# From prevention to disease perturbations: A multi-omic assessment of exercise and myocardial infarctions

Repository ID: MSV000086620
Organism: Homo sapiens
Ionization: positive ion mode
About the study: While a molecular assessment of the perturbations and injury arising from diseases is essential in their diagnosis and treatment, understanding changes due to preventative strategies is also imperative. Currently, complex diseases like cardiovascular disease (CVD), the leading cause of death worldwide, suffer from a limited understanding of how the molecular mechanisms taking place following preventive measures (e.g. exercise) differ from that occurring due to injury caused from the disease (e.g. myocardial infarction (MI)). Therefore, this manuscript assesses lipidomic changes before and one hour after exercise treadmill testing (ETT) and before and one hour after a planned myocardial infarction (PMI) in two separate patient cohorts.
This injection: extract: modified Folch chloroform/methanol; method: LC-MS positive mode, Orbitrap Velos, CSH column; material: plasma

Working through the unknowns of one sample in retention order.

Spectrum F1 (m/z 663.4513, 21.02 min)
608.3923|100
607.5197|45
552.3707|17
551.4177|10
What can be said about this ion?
Ion formula C42H64O4P+; adduct and structure open. A better scan would help confirm this. Some main peaks are unassigned, so the spectrum may be mixed.

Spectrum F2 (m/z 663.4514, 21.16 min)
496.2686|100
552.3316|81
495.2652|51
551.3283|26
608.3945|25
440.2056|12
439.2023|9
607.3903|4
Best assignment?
[M+H]+ of C42H63O4P, probably Tris(2,4-di-tert-butylphenyl)phosphate, CC(C)(C)c1ccc(OP(=O)(Oc2ccc(C(C)(C)C)cc2C(C)(C)C)Oc2ccc(C(C)(C)C)cc2C(C)(C)C)c(C(C)(C)C)c1.

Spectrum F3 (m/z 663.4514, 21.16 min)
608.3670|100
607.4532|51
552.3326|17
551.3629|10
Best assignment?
Ion formula C42H64O4P+; adduct and structure open. A better scan would help confirm this. Some main peaks are unassigned, so the spectrum may be mixed.
